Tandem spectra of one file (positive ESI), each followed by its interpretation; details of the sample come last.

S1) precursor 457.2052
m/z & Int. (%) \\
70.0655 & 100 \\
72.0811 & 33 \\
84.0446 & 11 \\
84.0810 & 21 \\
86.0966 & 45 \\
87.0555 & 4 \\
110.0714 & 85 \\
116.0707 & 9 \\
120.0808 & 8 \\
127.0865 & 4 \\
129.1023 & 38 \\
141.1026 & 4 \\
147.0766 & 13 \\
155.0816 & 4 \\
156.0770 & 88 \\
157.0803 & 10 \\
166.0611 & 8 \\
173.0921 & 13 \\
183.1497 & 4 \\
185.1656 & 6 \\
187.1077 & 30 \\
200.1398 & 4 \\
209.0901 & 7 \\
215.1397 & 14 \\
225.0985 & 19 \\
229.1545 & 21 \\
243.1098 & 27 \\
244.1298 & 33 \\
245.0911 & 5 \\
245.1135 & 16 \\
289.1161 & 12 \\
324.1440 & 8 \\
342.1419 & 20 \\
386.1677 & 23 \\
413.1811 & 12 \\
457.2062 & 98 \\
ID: C21H30N4NaO6+; most likely C21H30N4O6 as [M+Na]+. No structure assigned. Likely class: Polypeptides. Eluted at 68 s.
Possible structures for C21H30N4O6 [M+Na]+ (probability): CC(NC(=O)C1CCCN1C(=O)C(NC(=O)C(N)Cc1ccccc1)C(C)O)C(=O)O (in silico): 0.08 | CC(NC(=O)C1CCCN1C(=O)C(Cc1ccccc1)NC(=O)C(N)C(C)O)C(=O)O (in silico): 0.05 | something else: 0.87
Peak assignments: 457.2062: C21H30N4NaO6+ precursor | 386.1677: C18H25N3NaO5+ loss of C3H5NO | 342.1419: C16H21N3NaO4+ | 324.1440: C16H22NO6+ | 289.1161: C13H18N2NaO4+ | 245.1135: C10H17N2O5+ | 244.1298: C10H18N3O4+ | 229.1545: C11H21N2O3+ | 225.0985: C9H13N4O3+ | 215.1397: C10H19N2O3+ | 209.0901: C8H14N2NaO3+ | 200.1398: C9H18N3O2+ | 187.1077: C8H15N2O3+ | 185.1656: C10H21N2O+ | 173.0921: C7H13N2O3+ | 166.0611: C7H8N3O2+ | 156.0770: C6H10N3O2+ | 147.0766: C5H11N2O3+ | 127.0865: C6H11N2O+ | 120.0808: C8H10N+ | 116.0707: C5H10NO2+ | 110.0714: C5H8N3+ | 87.0555: C3H7N2O+ | 86.0966: C5H12N+ | 84.0810: C5H10N+ | 84.0446: C4H6NO+ | 72.0811: C4H10N+ | 70.0655: C4H8N+

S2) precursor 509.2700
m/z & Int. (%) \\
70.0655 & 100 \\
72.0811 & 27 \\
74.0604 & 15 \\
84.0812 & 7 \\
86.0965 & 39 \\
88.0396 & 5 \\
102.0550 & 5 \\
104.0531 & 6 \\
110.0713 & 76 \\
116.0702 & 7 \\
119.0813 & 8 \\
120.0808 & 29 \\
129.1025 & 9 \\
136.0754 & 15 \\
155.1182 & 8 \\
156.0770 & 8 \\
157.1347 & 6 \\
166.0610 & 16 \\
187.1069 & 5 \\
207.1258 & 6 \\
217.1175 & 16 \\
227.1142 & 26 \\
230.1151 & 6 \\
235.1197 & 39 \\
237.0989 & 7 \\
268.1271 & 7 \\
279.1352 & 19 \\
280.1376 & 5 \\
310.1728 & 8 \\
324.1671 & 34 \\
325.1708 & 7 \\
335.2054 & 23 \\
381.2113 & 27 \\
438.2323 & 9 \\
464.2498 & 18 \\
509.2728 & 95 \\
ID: C23H37N6O7+; most likely C23H36N6O7 as [M+H]+. No structure assigned. Likely class: Polypeptides. A better scan would help confirm this. Eluted at 68 s.
Possible structures for C23H36N6O7 [M+H]+ (probability): CCC(C)C(NC(=O)C1CCCN1)C(=O)NC(CCC(=O)O)C(=O)NC(Cc1cn(C)cn1)C(=O)O (in silico): 0.13 | CC(C)CC(NC(=O)C1CCCN1)C(=O)NC(CCC(=O)O)C(=O)NC(Cc1cn(C)cn1)C(=O)O (in silico): 0.04 | something else: 0.83
Peak assignments: 509.2728: C23H37N6O7+ precursor | 464.2498: C22H34N5O6+ loss of CH3NO | 381.2113: C13H29N6O7+ | 324.1671: C14H22N5O4+ | 310.1728: C10H24N5O6+ | 237.0989: C10H13N4O3+ | 235.1197: C11H15N4O2+ | 227.1142: C9H15N4O3+ | 166.0610: C7H8N3O2+ | 157.1347: C8H17N2O+ | 156.0770: C6H10N3O2+ | 155.1182: C8H15N2O+ | 136.0754: C8H10NO+ | 120.0808: C8H10N+ | 119.0813: C4H11N2O2+ | 116.0702: C5H10NO2+ | 110.0713: C5H8N3+ | 102.0550: C4H8NO2+ | 88.0396: C3H6NO2+ | 86.0965: C5H12N+ | 84.0812: C5H10N+ | 74.0604: C3H8NO+ | 72.0811: C4H10N+ | 70.0655: C4H8N+

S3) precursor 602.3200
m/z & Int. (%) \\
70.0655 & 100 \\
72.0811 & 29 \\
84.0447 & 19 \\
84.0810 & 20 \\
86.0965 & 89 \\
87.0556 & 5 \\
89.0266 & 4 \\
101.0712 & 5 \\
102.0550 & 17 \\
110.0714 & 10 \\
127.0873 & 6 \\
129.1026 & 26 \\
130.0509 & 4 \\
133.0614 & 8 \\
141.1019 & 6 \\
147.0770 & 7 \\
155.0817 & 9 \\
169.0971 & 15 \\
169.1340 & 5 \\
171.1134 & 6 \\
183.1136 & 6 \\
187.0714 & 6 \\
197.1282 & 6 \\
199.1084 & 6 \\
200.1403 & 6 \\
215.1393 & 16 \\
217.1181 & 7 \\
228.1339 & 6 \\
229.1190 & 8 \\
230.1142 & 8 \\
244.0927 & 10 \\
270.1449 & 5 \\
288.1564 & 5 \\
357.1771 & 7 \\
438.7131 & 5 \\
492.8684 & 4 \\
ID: By mass alone: 169.1340 C9H17N2O+, 155.0817 C7H11N2O2+, 147.0770 C5H11N2O3+, 127.0873 C6H11N2O+, 110.0714 C5H8N3+, 102.0550 C4H8NO2+, 101.0712 C4H9N2O+, 86.0965 C5H12N+, 84.0810 C5H10N+, 84.0447 C4H6NO+, 72.0811 C4H10N+, 70.0655 C4H8N+. No confident formula. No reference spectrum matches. Eluted at 69 s.

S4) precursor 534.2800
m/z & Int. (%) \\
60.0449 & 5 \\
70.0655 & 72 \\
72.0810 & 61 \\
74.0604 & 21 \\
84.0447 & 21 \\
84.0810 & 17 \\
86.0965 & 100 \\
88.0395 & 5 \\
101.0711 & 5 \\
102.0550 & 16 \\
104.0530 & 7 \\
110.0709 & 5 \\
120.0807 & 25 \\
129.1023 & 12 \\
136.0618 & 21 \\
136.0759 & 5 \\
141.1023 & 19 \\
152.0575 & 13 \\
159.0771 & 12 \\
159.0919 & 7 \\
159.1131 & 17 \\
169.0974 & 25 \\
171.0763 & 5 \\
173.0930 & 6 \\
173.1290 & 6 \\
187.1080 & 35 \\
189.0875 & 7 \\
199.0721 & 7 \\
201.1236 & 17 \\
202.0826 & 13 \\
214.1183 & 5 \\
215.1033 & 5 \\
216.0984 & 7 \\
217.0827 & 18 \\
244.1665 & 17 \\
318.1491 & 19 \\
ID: By mass alone: 171.0763 C7H11N2O3+, 169.0974 C8H13N2O2+, 159.1131 C7H15N2O2+, 159.0919 C10H11N2+, 141.1023 C7H13N2O+, 136.0618 C5H6N5+, 120.0807 C8H10N+, 110.0709 C5H8N3+, 102.0550 C4H8NO2+, 88.0395 C3H6NO2+, 86.0965 C5H12N+, 84.0810 C5H10N+, 84.0447 C4H6NO+, 74.0604 C3H8NO+, 72.0810 C4H10N+, 70.0655 C4H8N+, 60.0449 C2H6NO+. Candidate ion formulas, none certain: C27H40N3O8+, score 0.21. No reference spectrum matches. Eluted at 69 s.

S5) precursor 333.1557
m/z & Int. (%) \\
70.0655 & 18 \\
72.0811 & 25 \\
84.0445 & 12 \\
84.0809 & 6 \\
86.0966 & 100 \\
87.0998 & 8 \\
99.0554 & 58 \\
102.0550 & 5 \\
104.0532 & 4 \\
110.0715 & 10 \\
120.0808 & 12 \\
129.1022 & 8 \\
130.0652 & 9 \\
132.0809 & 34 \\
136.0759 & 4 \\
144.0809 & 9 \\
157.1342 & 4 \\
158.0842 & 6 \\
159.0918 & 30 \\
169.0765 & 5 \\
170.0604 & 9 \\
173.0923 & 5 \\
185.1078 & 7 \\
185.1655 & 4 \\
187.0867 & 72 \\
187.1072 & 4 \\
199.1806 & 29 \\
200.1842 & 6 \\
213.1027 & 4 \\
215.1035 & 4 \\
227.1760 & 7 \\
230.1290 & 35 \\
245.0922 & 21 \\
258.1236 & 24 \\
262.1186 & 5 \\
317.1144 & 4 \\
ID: Likely CC(N)C(=O)NC(Cc1c[nH]c2ccccc12)C(=O)NCC(=O)O or a close isomer (C16H20N4O4, [M+H]+). Likely class: Polypeptides. Eluted at 71 s.
Possible structures for C16H20N4O4 [M+H]+ (probability): CC(N)C(=O)NC(Cc1c[nH]c2ccccc12)C(=O)NCC(=O)O: 0.74 | something else: 0.26
Peak assignments: 262.1186: C13H16N3O3+ loss of C3H5NO | 258.1236: C14H16N3O2+ loss of C2H5NO2 | 245.0922: C13H13N2O3+ loss of C3H8N2O | 230.1290: C13H16N3O+ | 215.1035: C9H15N2O4+ | 187.1072: C8H15N2O3+ | 187.0867: C11H11N2O+ | 185.1078: C12H13N2+ | 173.0923: C7H13N2O3+ | 170.0604: C11H8NO+ | 169.0765: C11H9N2+ | 159.0918: C10H11N2+ | 157.1342: C8H17N2O+ | 144.0809: C10H10N+ | 136.0759: C8H10NO+ | 132.0809: C9H10N+ | 130.0652: C9H8N+ | 120.0808: C8H10N+ | 110.0715: C5H8N3+ | 102.0550: C4H8NO2+ | 99.0554: C4H7N2O+ | 86.0966: C5H12N+ | 84.0809: C5H10N+ | 84.0445: C4H6NO+ | 72.0811: C4H10N+ | 70.0655: C4H8N+

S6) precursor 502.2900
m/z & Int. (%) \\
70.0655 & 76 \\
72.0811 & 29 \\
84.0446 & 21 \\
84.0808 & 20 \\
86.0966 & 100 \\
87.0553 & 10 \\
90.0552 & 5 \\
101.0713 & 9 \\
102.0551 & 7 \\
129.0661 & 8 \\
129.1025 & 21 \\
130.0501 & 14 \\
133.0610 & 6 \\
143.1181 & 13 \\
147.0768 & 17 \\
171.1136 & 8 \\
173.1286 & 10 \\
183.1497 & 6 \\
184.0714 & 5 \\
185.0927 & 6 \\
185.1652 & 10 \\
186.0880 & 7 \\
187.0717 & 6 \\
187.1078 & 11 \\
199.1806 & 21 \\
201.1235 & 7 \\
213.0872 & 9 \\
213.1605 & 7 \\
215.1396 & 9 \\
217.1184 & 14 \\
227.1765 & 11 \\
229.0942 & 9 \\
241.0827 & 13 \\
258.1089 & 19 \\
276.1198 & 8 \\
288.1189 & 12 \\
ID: By mass alone: 173.1286 C8H17N2O2+, 147.0768 C5H11N2O3+, 143.1181 C7H15N2O+, 130.0501 C5H8NO3+, 129.0661 C5H9N2O2+, 102.0551 C4H8NO2+, 101.0713 C4H9N2O+, 90.0552 C3H8NO2+, 87.0553 C3H7N2O+, 86.0966 C5H12N+, 84.0808 C5H10N+, 84.0446 C4H6NO+, 72.0811 C4H10N+, 70.0655 C4H8N+. No confident formula. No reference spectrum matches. Eluted at 67 s.

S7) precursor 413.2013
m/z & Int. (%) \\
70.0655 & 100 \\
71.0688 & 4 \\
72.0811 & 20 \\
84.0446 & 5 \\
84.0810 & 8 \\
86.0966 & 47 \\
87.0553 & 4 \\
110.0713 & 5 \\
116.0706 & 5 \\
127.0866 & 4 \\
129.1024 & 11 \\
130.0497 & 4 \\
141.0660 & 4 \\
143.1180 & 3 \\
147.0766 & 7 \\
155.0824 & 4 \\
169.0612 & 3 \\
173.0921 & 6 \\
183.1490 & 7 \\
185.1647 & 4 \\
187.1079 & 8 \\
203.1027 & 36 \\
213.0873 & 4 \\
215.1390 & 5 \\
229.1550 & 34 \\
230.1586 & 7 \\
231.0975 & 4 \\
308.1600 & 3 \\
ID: By mass alone: 173.0921 C7H13N2O3+, 147.0766 C5H11N2O3+, 116.0706 C5H10NO2+, 86.0966 C5H12N+, 84.0810 C5H10N+, 84.0446 C4H6NO+, 72.0811 C4H10N+, 70.0655 C4H8N+. No confident formula. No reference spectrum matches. Eluted at 69 s.

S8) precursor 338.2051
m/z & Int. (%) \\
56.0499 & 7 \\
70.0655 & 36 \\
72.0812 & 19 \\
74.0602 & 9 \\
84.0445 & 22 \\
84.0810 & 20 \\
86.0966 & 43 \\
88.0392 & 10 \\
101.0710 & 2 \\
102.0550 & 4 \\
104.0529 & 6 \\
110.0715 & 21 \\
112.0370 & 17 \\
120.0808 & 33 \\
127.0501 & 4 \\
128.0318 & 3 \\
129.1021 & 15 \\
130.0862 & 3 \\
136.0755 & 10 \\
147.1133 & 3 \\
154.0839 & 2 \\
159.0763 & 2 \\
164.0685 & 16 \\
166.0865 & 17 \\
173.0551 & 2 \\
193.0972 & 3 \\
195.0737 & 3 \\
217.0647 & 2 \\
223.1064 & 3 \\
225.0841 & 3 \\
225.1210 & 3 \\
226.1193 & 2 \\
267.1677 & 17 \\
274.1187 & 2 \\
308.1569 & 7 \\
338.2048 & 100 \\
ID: Tentative composition C15H29N3NaO4+. Eluted at 73 s.
Peak assignments: 338.2048: C15H29N3NaO4+ precursor | 308.1569: C13H23N3NaO4+ loss of C2H6 | 267.1677: C12H24N2NaO3+ loss of C3H5NO | 226.1193: C10H16N3O3+ | 225.1210: C9H18N2NaO3+ | 225.0841: C8H14N2NaO4+ | 223.1064: C9H16N2NaO3+ | 195.0737: C7H12N2NaO3+ | 173.0551: C6H9N2O4+ | 166.0865: C9H12NO2+ | 164.0685: C7H11NNaO2+ | 159.0763: C6H11N2O3+ | 154.0839: C6H13NNaO2+ | 147.1133: C6H15N2O2+ | 136.0755: C8H10NO+ | 130.0862: C6H12NO2+ | 128.0318: C3H7NNaO3+ | 127.0501: C5H7N2O2+ | 120.0808: C8H10N+ | 112.0370: C3H7NNaO2+ | 110.0715: C5H8N3+ | 102.0550: C4H8NO2+ | 101.0710: C4H9N2O+ | 88.0392: C3H6NO2+ | 86.0966: C5H12N+ | 84.0810: C5H10N+ | 84.0445: C4H6NO+ | 74.0602: C3H8NO+ | 72.0812: C4H10N+ | 70.0655: C4H8N+ | 56.0499: C3H6N+

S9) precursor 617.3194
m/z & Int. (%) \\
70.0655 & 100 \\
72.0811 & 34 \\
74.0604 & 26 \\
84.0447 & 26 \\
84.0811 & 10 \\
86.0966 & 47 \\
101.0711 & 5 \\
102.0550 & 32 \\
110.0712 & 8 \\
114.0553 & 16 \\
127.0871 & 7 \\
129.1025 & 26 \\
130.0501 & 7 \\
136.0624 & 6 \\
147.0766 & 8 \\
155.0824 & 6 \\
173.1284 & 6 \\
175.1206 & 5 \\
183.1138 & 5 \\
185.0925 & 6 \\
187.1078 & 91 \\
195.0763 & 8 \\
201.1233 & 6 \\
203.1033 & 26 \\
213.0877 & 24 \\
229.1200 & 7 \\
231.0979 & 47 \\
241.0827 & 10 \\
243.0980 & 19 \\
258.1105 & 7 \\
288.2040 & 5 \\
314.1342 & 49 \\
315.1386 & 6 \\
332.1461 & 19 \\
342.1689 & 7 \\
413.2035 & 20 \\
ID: By mass alone: 147.0766 C5H11N2O3+, 130.0501 C5H8NO3+, 127.0871 C6H11N2O+, 114.0553 C5H8NO2+, 110.0712 C5H8N3+, 102.0550 C4H8NO2+, 101.0711 C4H9N2O+, 86.0966 C5H12N+, 84.0811 C5H10N+, 84.0447 C4H6NO+, 74.0604 C3H8NO+, 72.0811 C4H10N+, 70.0655 C4H8N+. No confident formula. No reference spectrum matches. Eluted at 69 s.

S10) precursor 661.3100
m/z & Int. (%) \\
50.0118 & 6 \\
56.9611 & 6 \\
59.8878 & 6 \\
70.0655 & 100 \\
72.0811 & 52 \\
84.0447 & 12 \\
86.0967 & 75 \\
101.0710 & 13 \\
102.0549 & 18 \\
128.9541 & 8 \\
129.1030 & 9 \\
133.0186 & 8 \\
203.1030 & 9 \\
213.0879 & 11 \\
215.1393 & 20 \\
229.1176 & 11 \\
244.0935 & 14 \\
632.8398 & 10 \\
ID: By mass alone: 102.0549 C4H8NO2+, 101.0710 C4H9N2O+, 86.0967 C5H12N+, 84.0447 C4H6NO+, 72.0811 C4H10N+, 70.0655 C4H8N+. Candidate ion formulas, none certain: C35H46N2NaO9+, score 0.17. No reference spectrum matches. Eluted at 68 s.

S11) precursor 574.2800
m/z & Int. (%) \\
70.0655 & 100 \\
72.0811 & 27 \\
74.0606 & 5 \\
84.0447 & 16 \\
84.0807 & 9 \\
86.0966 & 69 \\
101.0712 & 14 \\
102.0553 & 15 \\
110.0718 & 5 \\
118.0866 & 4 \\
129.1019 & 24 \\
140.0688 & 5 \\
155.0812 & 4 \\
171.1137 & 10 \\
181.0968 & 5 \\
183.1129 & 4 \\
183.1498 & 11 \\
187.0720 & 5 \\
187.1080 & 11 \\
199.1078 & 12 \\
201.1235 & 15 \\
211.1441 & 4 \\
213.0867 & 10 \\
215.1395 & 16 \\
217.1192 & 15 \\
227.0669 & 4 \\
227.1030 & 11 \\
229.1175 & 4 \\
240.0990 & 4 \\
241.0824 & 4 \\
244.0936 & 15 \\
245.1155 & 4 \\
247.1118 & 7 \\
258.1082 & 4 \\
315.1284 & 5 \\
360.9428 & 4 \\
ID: Tentative composition C23H40N7O10+. This ion alone may not settle the call. Eluted at 70 s.
Peak assignments: 315.1284: C11H23O10+ | 258.1082: C10H16N3O5+ | 247.1118: C18H15O+ | 227.1030: C10H15N2O4+ | 215.1395: C10H19N2O3+ | 213.0867: C9H13N2O4+ | 201.1235: C9H17N2O3+ | 199.1078: C9H15N2O3+ | 187.1080: C8H15N2O3+ | 183.1498: C10H19N2O+ | 183.1129: C9H15N2O2+ | 181.0968: C9H13N2O2+ | 171.1137: C8H15N2O2+ | 118.0866: C5H12NO2+ | 110.0718: C5H8N3+ | 102.0553: C4H8NO2+ | 101.0712: C4H9N2O+ | 86.0966: C5H12N+ | 84.0807: C5H10N+ | 84.0447: C4H6NO+ | 74.0606: C3H8NO+ | 72.0811: C4H10N+ | 70.0655: C4H8N+

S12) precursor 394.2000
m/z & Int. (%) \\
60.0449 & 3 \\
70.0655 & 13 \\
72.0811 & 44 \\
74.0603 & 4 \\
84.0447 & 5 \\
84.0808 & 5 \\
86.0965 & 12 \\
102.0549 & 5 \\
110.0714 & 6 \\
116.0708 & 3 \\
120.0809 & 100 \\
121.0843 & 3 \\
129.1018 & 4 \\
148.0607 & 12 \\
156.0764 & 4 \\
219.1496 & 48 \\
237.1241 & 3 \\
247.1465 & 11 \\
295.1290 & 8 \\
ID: By mass alone: 148.0607 C5H10NO4+, 120.0809 C8H10N+, 110.0714 C5H8N3+, 86.0965 C5H12N+, 72.0811 C4H10N+, 70.0655 C4H8N+. Candidate ion formulas, none certain: C16H32N3O6S+, score 0.12. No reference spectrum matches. Eluted at 72 s.

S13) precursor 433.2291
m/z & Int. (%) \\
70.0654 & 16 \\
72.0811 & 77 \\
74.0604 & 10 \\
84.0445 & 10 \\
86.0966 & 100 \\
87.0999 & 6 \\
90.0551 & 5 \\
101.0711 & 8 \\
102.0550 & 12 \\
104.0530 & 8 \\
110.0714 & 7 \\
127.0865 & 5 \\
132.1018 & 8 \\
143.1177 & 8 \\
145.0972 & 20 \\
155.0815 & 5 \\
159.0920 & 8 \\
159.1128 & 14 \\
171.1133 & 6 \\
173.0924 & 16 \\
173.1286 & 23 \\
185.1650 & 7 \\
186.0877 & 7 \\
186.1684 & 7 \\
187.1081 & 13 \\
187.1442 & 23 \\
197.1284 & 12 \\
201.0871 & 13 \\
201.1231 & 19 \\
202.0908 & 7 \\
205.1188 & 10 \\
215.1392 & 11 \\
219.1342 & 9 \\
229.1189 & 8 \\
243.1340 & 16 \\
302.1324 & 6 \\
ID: C18H33N4O8+; most likely C18H32N4O8 as [M+H]+. No structure assigned. Eluted at 71 s.
Peak assignments: 243.1340: C11H19N2O4+ | 229.1189: C10H17N2O4+ | 219.1342: C9H19N2O4+ | 215.1392: C10H19N2O3+ | 205.1188: C8H17N2O4+ | 201.1231: C9H17N2O3+ | 201.0871: C8H13N2O4+ | 197.1284: C10H17N2O2+ | 187.1442: C9H19N2O2+ | 187.1081: C8H15N2O3+ | 186.0877: C7H12N3O3+ | 185.1650: C10H21N2O+ | 173.1286: C8H17N2O2+ | 173.0924: C7H13N2O3+ | 171.1133: C8H15N2O2+ | 159.1128: C7H15N2O2+ | 159.0920: C10H11N2+ | 155.0815: C7H11N2O2+ | 145.0972: C6H13N2O2+ | 143.1177: C7H15N2O+ | 132.1018: C6H14NO2+ | 127.0865: C6H11N2O+ | 110.0714: C5H8N3+ | 102.0550: C4H8NO2+ | 101.0711: C4H9N2O+ | 90.0551: C3H8NO2+ | 86.0966: C5H12N+ | 84.0445: C4H6NO+ | 74.0604: C3H8NO+ | 72.0811: C4H10N+ | 70.0654: C4H8N+

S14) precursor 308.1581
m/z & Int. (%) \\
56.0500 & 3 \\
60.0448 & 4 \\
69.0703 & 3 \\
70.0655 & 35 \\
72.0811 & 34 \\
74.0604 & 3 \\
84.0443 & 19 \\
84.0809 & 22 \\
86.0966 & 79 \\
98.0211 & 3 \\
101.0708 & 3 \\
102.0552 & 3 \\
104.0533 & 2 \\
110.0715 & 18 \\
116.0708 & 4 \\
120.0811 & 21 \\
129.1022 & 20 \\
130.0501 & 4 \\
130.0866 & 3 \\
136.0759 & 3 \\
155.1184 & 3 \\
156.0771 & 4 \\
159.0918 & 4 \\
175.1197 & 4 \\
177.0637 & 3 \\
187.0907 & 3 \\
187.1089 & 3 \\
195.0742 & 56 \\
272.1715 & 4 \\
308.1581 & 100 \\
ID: C13H23N3NaO4+; most likely C13H23N3O4 as [M+Na]+. No structure assigned. Eluted at 71 s.
Peak assignments: 308.1581: C13H23N3NaO4+ precursor | 195.0742: C7H12N2NaO3+ | 159.0918: C10H11N2+ | 156.0771: C6H10N3O2+ | 130.0866: C6H12NO2+ | 130.0501: C5H8NO3+ | 120.0811: C8H10N+ | 116.0708: C5H10NO2+ | 110.0715: C5H8N3+ | 102.0552: C4H8NO2+ | 86.0966: C5H12N+ | 84.0809: C5H10N+ | 84.0443: C4H6NO+ | 72.0811: C4H10N+ | 70.0655: C4H8N+ | 60.0448: C2H6NO+ | 56.0500: C3H6N+

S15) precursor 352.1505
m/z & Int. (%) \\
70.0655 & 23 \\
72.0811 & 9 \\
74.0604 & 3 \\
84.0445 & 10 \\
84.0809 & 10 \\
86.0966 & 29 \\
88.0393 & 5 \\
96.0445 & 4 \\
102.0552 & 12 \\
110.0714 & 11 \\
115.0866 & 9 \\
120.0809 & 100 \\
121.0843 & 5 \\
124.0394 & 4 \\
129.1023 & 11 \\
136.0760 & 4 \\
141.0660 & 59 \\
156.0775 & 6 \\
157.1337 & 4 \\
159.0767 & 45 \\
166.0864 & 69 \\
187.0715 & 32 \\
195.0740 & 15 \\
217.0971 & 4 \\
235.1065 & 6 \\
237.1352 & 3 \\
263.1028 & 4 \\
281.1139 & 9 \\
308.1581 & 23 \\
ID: Tentatively Ala-Asp-Phe, CC(N)C(=O)NC(CC(=O)O)C(=O)NC(Cc1ccccc1)C(=O)O or a related isomer (C16H21N3O6, [M+H]+). Eluted at 72 s.
Possible structures for C16H21N3O6 [M+H]+ (probability): Ala-Asp-Phe, CC(N)C(=O)NC(CC(=O)O)C(=O)NC(Cc1ccccc1)C(=O)O: 0.65 | something else: 0.35
Peak assignments: 281.1139: C13H17N2O5+ loss of C3H5NO | 263.1028: C13H15N2O4+ loss of C3H7NO2 | 187.0715: C7H11N2O4+ | 166.0864: C9H12NO2+ | 159.0767: C6H11N2O3+ | 156.0775: C6H10N3O2+ | 141.0660: C6H9N2O2+ | 136.0760: C8H10NO+ | 124.0394: C6H6NO2+ | 120.0809: C8H10N+ | 115.0866: C5H11N2O+ | 110.0714: C5H8N3+ | 102.0552: C4H8NO2+ | 96.0445: C5H6NO+ | 88.0393: C3H6NO2+ | 86.0966: C5H12N+ | 84.0809: C5H10N+ | 84.0445: C4H6NO+ | 72.0811: C4H10N+ | 70.0655: C4H8N+

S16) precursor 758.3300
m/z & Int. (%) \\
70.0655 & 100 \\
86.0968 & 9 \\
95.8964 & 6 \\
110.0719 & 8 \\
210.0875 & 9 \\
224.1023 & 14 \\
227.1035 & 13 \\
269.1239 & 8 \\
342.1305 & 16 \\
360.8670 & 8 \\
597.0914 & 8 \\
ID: By mass alone: 86.0968 C5H12N+, 70.0655 C4H8N+. No confident formula. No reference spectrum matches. Eluted at 70 s.

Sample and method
Organism or sample type: Mus musculus
Acquired on: Q Exactive
Study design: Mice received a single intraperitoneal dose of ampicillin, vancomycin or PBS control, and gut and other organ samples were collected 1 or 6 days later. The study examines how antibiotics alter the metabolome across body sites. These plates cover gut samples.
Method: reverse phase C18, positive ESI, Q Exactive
Material: duodenum
Extract: methanol-water (1:1)
Project: ABX 3D Mouse Plates 1-16
Accession: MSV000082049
